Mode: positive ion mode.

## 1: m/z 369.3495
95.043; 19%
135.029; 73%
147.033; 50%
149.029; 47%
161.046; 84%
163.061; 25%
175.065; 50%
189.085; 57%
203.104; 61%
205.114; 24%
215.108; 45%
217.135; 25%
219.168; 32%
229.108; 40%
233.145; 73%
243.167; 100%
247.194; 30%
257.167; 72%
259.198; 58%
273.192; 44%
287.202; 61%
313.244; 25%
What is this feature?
Ion formula C27H45+; adduct and structure open. This scan alone may not settle the call. Some main peaks are unassigned, so the spectrum may be mixed. RT 29.2 min.

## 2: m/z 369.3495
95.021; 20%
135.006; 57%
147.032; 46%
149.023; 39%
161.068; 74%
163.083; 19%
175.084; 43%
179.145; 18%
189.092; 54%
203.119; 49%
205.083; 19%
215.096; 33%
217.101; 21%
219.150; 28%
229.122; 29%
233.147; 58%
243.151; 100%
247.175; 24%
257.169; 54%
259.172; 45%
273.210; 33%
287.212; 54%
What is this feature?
Tentative composition C27H45+. This scan alone may not settle the call. Some main peaks are unassigned, so the spectrum may be mixed. RT 29.1 min.

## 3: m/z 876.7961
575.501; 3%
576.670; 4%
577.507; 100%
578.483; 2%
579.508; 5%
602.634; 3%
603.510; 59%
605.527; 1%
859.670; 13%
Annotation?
Tentative composition C55H106NO6+. RT 29.1 min.
Peaks: 577.507: C36H67NO4+•

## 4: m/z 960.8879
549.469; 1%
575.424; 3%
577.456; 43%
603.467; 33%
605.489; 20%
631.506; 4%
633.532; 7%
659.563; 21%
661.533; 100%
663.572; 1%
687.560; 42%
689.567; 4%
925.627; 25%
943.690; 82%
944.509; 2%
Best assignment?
Ion formula C61H118NO6+; adduct and structure open. This scan alone may not settle the call. Some main peaks are unassigned, so the spectrum may be mixed. RT 29.2 min.

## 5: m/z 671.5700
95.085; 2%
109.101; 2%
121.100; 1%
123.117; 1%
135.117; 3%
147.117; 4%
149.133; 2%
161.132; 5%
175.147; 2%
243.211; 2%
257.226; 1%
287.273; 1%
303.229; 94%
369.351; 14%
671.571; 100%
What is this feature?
A weak lead: CE 18:2, C45H76O2, [M+Na]+. RT 29.2 min.
Peaks: 147.117: C11H15+ | 161.132: C12H17+ | 303.229: C18H32NaO2+ | 369.351: C27H45+ | 671.571: precursor

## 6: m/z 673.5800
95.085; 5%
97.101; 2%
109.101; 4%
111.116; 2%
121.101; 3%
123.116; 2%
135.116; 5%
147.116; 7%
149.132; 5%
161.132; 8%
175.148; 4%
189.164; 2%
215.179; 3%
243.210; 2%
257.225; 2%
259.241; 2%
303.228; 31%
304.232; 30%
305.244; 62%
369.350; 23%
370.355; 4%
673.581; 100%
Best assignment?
Small ions: 161.132 C12H17+, 149.132 C11H17+, 147.116 C11H15+, 135.116 C10H15+, 109.101 C8H13+, 95.085 C7H11+. No formula scored well. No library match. RT 29.0 min.

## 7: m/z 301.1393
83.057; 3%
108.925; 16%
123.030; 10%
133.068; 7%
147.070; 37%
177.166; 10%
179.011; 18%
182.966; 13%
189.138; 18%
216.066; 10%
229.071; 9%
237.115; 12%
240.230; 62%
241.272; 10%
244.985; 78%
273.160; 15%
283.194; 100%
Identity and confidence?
Tentative composition C16H22NaO4+. This scan alone may not settle the call. RT 29.1 min.

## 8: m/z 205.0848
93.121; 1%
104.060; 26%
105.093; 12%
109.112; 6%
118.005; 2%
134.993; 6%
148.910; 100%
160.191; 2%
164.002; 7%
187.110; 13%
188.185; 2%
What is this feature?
Ion formula C12H13O3+; adduct and structure open. This scan alone may not settle the call. Some main peaks are unassigned, so the spectrum may be mixed. RT 29.2 min.

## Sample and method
Species: Homo sapiens
Mass spectrometer: LTQ Velos ETD
Method: LC-MS/MS lipidomics, positive mode
Clinical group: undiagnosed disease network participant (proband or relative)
Material: blood plasma
Title: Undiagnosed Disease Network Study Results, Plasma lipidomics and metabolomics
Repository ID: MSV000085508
